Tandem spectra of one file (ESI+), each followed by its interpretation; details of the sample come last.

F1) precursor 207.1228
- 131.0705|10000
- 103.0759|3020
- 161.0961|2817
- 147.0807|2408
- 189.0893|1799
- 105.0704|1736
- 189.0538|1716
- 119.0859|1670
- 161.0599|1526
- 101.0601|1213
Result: Best ion formula, uncertain: C9H19O5+. Confidence 0.79. RT = 3.9 min.
Chance of each structure for C9H18O5 [M+H]+: 0.13 2-(2-hydroxypropoxy)propyl 2-hydroxypropanoate, CC(O)COC(C)COC(=O)C(C)O; 0.05 CC(O)COCC(C)OC(=O)C(C)O (in silico); 0.82 none of these
Fragment ions: 101.0601 C5H9O2+; 103.0759 C5H11O2+; 105.0704 C8H9+; 131.0705 C6H11O3+

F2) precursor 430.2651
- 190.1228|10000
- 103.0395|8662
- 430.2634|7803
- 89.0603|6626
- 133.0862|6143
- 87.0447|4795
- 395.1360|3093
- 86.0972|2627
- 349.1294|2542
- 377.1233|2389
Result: Best ion formula, uncertain: C18H40NO10+. A better scan would help confirm this. Confidence 0.90. RT = 3.9 min.
Fragment ions: 87.0447 C4H7O2+; 89.0603 C4H9O2+; 103.0395 C4H7O3+; 133.0862 C6H13O3+; 190.1228 C12H16NO+; 430.2634 precursor

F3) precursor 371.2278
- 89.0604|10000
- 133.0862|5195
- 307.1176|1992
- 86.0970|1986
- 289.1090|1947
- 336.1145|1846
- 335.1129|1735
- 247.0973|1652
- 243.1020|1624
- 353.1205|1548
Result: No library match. No confident formula. Low-mass fragments fit 133.0862 C6H13O3+, 89.0604 C4H9O2+, 86.0970 C5H12N+. Commonly read as 133.0862 (polyethylene glycol unit), 89.0604 (polyethylene glycol unit), 86.0970 (leucine or isoleucine immonium), though other structures fit. RT = 3.9 min

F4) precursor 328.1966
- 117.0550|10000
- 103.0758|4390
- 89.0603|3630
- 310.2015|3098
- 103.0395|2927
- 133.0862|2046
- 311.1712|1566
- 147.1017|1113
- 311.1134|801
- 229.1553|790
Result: Tentatively COC(=O)COCCOCCOCCOCCOCCO or a related isomer (C13H26O8, [M+NH4]+). Confidence 0.52. RT = 4.0 min.
Chance of each structure for C13H26O8 [M+NH4]+: 0.23 COC(=O)COCCOCCOCCOCCOCCO; 0.77 none of these
Fragment ions: 89.0603 C4H9O2+; 103.0395 C4H7O3+; 103.0758 C5H11O2+; 117.0550 C5H9O3+; 133.0862 C6H13O3+; 147.1017 C7H15O3+; 311.1712 C13H27O8+

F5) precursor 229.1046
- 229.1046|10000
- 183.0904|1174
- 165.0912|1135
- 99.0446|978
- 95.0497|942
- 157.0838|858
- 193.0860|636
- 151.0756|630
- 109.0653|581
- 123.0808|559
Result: Best ion formula, uncertain: C9H18NaO5+. Another ion of the same compound would help confirm this. Confidence 0.60. RT = 4.0 min.
Fragment ions: 95.0497 C6H7O+; 99.0446 C5H7O2+; 109.0653 C7H9O+; 123.0808 C8H11O+; 151.0756 C9H11O2+; 157.0838 C6H14NaO3+; 229.1046 precursor

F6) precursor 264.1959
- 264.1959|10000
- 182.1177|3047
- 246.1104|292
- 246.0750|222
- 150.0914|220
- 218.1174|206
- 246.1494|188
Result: Best ion formula, uncertain: C16H26NO2+. Confidence 0.69. RT = 4.0 min.
Fragment ions: 150.0914 C9H12NO+; 182.1177 C10H16NO2+; 264.1959 precursor

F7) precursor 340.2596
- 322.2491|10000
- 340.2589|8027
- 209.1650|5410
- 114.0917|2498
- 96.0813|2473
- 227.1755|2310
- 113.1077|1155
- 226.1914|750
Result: [M+H]+ of C18H33N3O3, probably O=C1CCCCCNC(=O)CCCCCNC(=O)CCCCCN1. Likely class: Lactams. Confidence 0.74. RT = 4.1 min.
Chance of each structure for C18H33N3O3 [M+H]+: 0.74 O=C1CCCCCNC(=O)CCCCCNC(=O)CCCCCN1; 0.26 none of these
Fragment ions: 96.0813 C6H10N+; 113.1077 C6H13N2+; 114.0917 C6H12NO+; 209.1650 C12H21N2O+; 226.1914 C12H24N3O+; 227.1755 C12H23N2O2+; 322.2491 C18H32N3O2+; 340.2589 precursor

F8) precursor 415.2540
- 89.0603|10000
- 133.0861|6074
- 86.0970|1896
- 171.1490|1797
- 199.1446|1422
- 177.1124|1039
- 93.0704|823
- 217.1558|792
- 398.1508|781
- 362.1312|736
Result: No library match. No confident formula. Low-mass fragments fit 133.0861 C6H13O3+, 93.0704 C7H9+, 89.0603 C4H9O2+, 86.0970 C5H12N+. Commonly read as 133.0861 (polyethylene glycol unit), 89.0603 (polyethylene glycol unit), 86.0970 (leucine or isoleucine immonium), though other structures fit. RT = 4.2 min

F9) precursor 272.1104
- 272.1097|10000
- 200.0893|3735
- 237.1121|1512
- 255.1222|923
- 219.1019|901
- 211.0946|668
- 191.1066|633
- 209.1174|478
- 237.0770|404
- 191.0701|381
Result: Best ion formula, uncertain: C10H19NNaO6+. RT = 4.2 min

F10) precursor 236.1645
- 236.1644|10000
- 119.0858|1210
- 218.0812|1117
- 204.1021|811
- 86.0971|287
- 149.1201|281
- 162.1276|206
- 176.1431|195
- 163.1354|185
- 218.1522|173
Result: Ion C14H22NO2+, likely [M+H]+ of C14H21NO2; structure open. Confidence 0.73. RT = 4.3 min.
Fragment ions: 86.0971 C5H12N+; 119.0858 C9H11+; 149.1201 C10H15N+•; 162.1276 C11H16N+; 163.1354 C11H17N+•; 176.1431 C12H18N+; 236.1644 precursor

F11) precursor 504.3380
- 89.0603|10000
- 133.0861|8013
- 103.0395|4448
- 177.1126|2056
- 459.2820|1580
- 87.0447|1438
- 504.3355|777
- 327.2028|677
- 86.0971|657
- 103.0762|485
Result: Ion C22H50NO11+, likely [M+NH4]+ of C22H46O11; structure open. Likely class: Organooxygen compounds. Confidence 0.75. RT = 4.3 min.
Chance of each structure for C22H46O11 [M+NH4]+: 0.30 CCOCCOCCOCCOCCOCCOCCOCCOCCOCCOCCO; 0.70 none of these
Fragment ions: 87.0447 C4H7O2+; 89.0603 C4H9O2+; 103.0395 C4H7O3+; 103.0762 C5H11O2+; 133.0861 C6H13O3+; 177.1126 C8H17O4+; 327.2028 C14H31O8+; 459.2820 C20H43O11+; 504.3355 precursor

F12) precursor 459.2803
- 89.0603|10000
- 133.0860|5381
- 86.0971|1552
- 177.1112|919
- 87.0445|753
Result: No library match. No confident formula. Low-mass fragments fit 133.0860 C6H13O3+, 89.0603 C4H9O2+, 87.0445 C4H7O2+, 86.0971 C5H12N+. Commonly read as 133.0860 (polyethylene glycol unit), 89.0603 (polyethylene glycol unit), 86.0971 (leucine or isoleucine immonium), though other structures fit. RT = 4.3 min

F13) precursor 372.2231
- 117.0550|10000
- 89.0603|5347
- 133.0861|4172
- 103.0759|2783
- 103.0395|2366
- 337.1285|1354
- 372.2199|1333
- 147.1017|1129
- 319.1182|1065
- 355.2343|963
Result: Tentatively COC(=O)COCCOCCOCCOCCOCCOCCO or a related isomer (C15H30O9, [M+NH4]+). Likely class: Carboxylic acids and derivatives. Confidence 0.51. RT = 4.4 min.
Chance of each structure for C15H30O9 [M+NH4]+: 0.17 COC(=O)COCCOCCOCCOCCOCCOCCO; 0.04 O=C(O)CCOCCOCCOCCOCCOCCOCCO; 0.79 none of these
Fragment ions: 89.0603 C4H9O2+; 103.0395 C4H7O3+; 103.0759 C5H11O2+; 117.0550 C5H9O3+; 133.0861 C6H13O3+; 147.1017 C7H15O3+; 372.2199 precursor

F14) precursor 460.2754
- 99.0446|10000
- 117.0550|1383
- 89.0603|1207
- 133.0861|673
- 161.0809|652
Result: Ion C19H42NO11+, likely [M+NH4]+ of C19H38O11; structure open. Confidence 0.89. RT = 4.4 min.
Chance of each structure for C19H38O11 [M+NH4]+: 0.30 O=C(O)CCOCCOCCOCCOCCOCCOCCOCCOCCO; 0.08 O=C(CCOCCOCCOCCOCCOCCOCCOCCO)OCCO (in silico); 0.62 none of these
Fragment ions: 89.0603 C4H9O2+; 99.0446 C5H7O2+; 117.0550 C5H9O3+; 133.0861 C6H13O3+; 161.0809 C7H13O4+

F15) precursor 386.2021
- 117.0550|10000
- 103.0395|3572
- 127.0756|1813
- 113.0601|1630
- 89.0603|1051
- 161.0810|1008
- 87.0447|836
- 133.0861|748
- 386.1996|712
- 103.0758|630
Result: Best ion formula, uncertain: C15H32NO10+. Confidence 0.64. RT = 4.5 min.
Fragment ions: 87.0447 C4H7O2+; 89.0603 C4H9O2+; 103.0395 C4H7O3+; 103.0758 C5H11O2+; 113.0601 C6H9O2+; 117.0550 C5H9O3+; 127.0756 C7H11O2+; 133.0861 C6H13O3+; 161.0810 C7H13O4+; 386.1996 precursor

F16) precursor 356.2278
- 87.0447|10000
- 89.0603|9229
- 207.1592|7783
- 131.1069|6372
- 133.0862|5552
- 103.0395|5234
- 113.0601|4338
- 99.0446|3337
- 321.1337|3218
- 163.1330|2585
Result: Ion C15H34NO8+, likely [M+NH4]+ of C15H30O8; structure open. Confidence 0.81. RT = 4.5 min.
Fragment ions: 87.0447 C4H7O2+; 89.0603 C4H9O2+; 99.0446 C5H7O2+; 103.0395 C4H7O3+; 113.0601 C6H9O2+; 131.1069 C7H15O2+; 133.0862 C6H13O3+; 163.1330 C8H19O3+; 207.1592 C10H23O4+

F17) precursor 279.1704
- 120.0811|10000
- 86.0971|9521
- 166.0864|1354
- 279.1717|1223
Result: Tentatively H-Leu-Phe-OH, CC(C)CC(N)C(=O)NC(Cc1ccccc1)C(=O)O or a related isomer (C15H22N2O3, [M+H]+). Likely class: Carboxylic acids and derivatives. Confidence 0.52. RT = 4.6 min.
Chance of each structure for C15H22N2O3 [M+H]+: 0.52 H-Leu-Phe-OH, CC(C)CC(N)C(=O)NC(Cc1ccccc1)C(=O)O; 0.06 H-Ile-Phe, CCC(C)C(N)C(=O)NC(Cc1ccccc1)C(=O)O; 0.42 none of these
Fragment ions: 86.0971 C5H12N+; 120.0811 C8H10N+; 166.0864 C9H12NO2+; 279.1717 precursor

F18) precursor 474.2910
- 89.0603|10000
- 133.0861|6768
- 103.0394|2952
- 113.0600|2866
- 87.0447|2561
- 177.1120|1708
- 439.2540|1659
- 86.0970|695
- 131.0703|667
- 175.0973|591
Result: Ion C20H44NO11+, likely [M+NH4]+ of C20H40O11; structure open. Confidence 0.87. RT = 4.7 min.
Chance of each structure for C20H40O11 [M+NH4]+: 0.07 O=C(O)CCCOCCOCCOCCOCCOCCOCCOCCOCCO (in silico); 0.06 COC(=O)CCOCCOCCOCCOCCOCCOCCOCCOCCO; 0.87 none of these
Fragment ions: 87.0447 C4H7O2+; 89.0603 C4H9O2+; 103.0394 C4H7O3+; 113.0600 C6H9O2+; 131.0703 C6H11O3+; 133.0861 C6H13O3+; 175.0973 C8H15O4+; 177.1120 C8H17O4+; 439.2540 C20H39O10+

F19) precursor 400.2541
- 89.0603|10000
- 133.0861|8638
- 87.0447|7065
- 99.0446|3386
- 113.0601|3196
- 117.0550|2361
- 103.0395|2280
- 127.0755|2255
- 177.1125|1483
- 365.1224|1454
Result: Ion C17H38NO9+, likely [M+NH4]+ of C17H34O9; structure open. Confidence 0.83. RT = 4.7 min.
Fragment ions: 87.0447 C4H7O2+; 89.0603 C4H9O2+; 99.0446 C5H7O2+; 103.0395 C4H7O3+; 113.0601 C6H9O2+; 117.0550 C5H9O3+; 127.0755 C7H11O2+; 133.0861 C6H13O3+; 177.1125 C8H17O4+

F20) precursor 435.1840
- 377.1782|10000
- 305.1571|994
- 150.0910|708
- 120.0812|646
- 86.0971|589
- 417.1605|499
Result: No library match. No confident formula. Low-mass fragments fit 120.0812 C8H10N+, 86.0971 C5H12N+. RT = 4.7 min

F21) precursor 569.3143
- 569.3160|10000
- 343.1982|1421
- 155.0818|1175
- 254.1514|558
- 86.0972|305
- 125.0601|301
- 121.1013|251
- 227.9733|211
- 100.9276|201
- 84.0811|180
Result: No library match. No confident formula. Low-mass fragments fit 155.0818 C7H11N2O2+, 125.0601 C7H9O2+, 121.1013 C9H13+, 84.0811 C5H10N+. RT = 4.7 min

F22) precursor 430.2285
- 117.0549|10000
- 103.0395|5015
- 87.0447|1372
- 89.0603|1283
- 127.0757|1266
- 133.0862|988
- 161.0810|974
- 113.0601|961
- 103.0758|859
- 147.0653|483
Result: [M+NH4]+ of C17H32O11, probably COC(=O)COCCOCCOCCOCCOCCOCCOCC(=O)O. Likely class: Carboxylic acids and derivatives. Confidence 0.72. RT = 4.7 min.
Chance of each structure for C17H32O11 [M+NH4]+: 0.72 COC(=O)COCCOCCOCCOCCOCCOCCOCC(=O)O; 0.28 none of these
Fragment ions: 87.0447 C4H7O2+; 89.0603 C4H9O2+; 103.0395 C4H7O3+; 103.0758 C5H11O2+; 113.0601 C6H9O2+; 117.0549 C5H9O3+ from *CCOCC(=O)OC; 127.0757 C7H11O2+; 133.0862 C6H13O3+; 147.0653 C6H11O4+; 161.0810 C7H13O4+ from *CCOCCOCC(=O)OC

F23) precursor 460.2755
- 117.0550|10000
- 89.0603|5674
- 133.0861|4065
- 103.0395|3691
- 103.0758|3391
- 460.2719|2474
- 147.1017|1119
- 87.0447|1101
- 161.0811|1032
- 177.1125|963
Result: [M+NH4]+ of C19H38O11, probably COC(=O)COCCOCCOCCOCCOCCOCCOCCOCCO. Likely class: Carboxylic acids and derivatives. Confidence 0.71. RT = 4.7 min.
Chance of each structure for C19H38O11 [M+NH4]+: 0.71 COC(=O)COCCOCCOCCOCCOCCOCCOCCOCCO; 0.05 O=C(O)CCOCCOCCOCCOCCOCCOCCOCCOCCO; 0.24 none of these
Fragment ions: 87.0447 C4H7O2+; 89.0603 C4H9O2+ from *CCOCCO; 103.0395 C4H7O3+; 103.0758 C5H11O2+; 117.0550 C5H9O3+; 133.0861 C6H13O3+ from *CCOCCOCCO; 147.1017 C7H15O3+; 161.0811 C7H13O4+; 177.1125 C8H17O4+ from *CCOCCOCCOCCO; 460.2719 precursor

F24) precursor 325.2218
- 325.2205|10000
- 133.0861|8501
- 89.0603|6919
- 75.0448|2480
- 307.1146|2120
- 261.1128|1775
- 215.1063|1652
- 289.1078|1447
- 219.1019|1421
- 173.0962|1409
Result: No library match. No confident formula. Low-mass fragments fit 133.0861 C6H13O3+, 89.0603 C4H9O2+. Commonly read as 133.0861 (polyethylene glycol unit), 89.0603 (polyethylene glycol unit), though other structures fit. RT = 4.8 min

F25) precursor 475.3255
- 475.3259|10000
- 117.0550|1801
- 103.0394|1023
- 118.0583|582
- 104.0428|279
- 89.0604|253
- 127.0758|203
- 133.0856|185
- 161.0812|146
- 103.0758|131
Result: [M+Na]+ of C24H44N4O4; best candidate, uncertain: O=C1CCCCC(=O)NCCCCCCNC(=O)CCCCC(=O)NCCCCCCN1. Likely class: Lactams. Another ion of the same compound would help confirm this. Confidence 0.63. RT = 4.9 min.
Fragment ions: 103.0394 C4H7O3+; 103.0758 C5H11O2+; 117.0550 C5H9O3+; 127.0758 C7H11O2+; 161.0812 C7H13O4+; 475.3259 precursor

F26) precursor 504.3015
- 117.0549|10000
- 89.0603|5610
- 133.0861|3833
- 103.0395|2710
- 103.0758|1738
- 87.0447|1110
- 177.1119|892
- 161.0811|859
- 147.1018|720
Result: [M+NH4]+ of C21H42O12, probably COC(=O)COCCOCCOCCOCCOCCOCCOCCOCCOCCO. Likely class: Carboxylic acids and derivatives. Confidence 0.76. RT = 5.0 min.
Chance of each structure for C21H42O12 [M+NH4]+: 0.76 COC(=O)COCCOCCOCCOCCOCCOCCOCCOCCOCCO; 0.24 none of these
Fragment ions: 87.0447 C4H7O2+; 89.0603 C4H9O2+ from *CCOCCO; 103.0395 C4H7O3+; 103.0758 C5H11O2+; 117.0549 C5H9O3+; 133.0861 C6H13O3+ from *CCOCCOCCO; 147.1018 C7H15O3+; 161.0811 C7H13O4+; 177.1119 C8H17O4+ from *CCOCCOCCOCCO

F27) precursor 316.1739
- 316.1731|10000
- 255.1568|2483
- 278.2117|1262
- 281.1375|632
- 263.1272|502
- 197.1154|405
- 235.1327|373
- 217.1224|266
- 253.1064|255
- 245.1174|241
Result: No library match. No confident formula. Precursor loses H2O + NH3 to 281.1375. RT = 5.1 min

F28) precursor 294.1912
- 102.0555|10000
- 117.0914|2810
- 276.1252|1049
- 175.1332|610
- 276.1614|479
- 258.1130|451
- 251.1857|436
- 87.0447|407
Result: Best ion formula, uncertain: C13H28NO6+. The call may need more than this one scan. Confidence 0.68. RT = 5.1 min.
Fragment ions: 87.0447 C4H7O2+; 117.0914 C6H13O2+; 175.1332 C9H19O3+; 251.1857 C12H27O5+

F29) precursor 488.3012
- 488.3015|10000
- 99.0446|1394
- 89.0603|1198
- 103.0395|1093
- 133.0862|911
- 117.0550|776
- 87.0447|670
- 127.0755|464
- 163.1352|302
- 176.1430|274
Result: Best ion formula, uncertain: C28H42NO6+. Confidence 0.83. RT = 5.1 min.
Fragment ions: 87.0447 C4H7O2+; 99.0446 C5H7O2+; 103.0395 C4H7O3+; 117.0550 C5H9O3+; 127.0755 C7H11O2+; 163.1352 C11H17N+•; 176.1430 C12H18N+; 488.3015 precursor

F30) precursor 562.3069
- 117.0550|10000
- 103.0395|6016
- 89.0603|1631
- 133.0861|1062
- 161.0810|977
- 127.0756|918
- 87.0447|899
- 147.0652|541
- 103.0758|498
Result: [M+NH4]+ of C23H44O14; best candidate, uncertain: COC(=O)COCCOCCOCCOCCOCCOCCOCCOCCOCCOCC(=O)O. Likely class: Carboxylic acids and derivatives. Confidence 0.63. RT = 5.2 min.
Chance of each structure for C23H44O14 [M+NH4]+: 0.63 COC(=O)COCCOCCOCCOCCOCCOCCOCCOCCOCCOCC(=O)O; 0.37 none of these
Fragment ions: 87.0447 C4H7O2+; 89.0603 C4H9O2+; 103.0395 C4H7O3+; 103.0758 C5H11O2+; 117.0550 C5H9O3+; 127.0756 C7H11O2+; 133.0861 C6H13O3+; 147.0652 C6H11O4+; 161.0810 C7H13O4+

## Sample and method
Source given for the study: environmental samples
Mass spectrometer: Q Exactive
Preparation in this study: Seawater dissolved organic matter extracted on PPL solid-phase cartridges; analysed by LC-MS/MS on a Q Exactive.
This injection: setting: coastal survey (SMART); material: seawater dissolved organic matter (PPL extract); extract: PPL solid phase extraction
Data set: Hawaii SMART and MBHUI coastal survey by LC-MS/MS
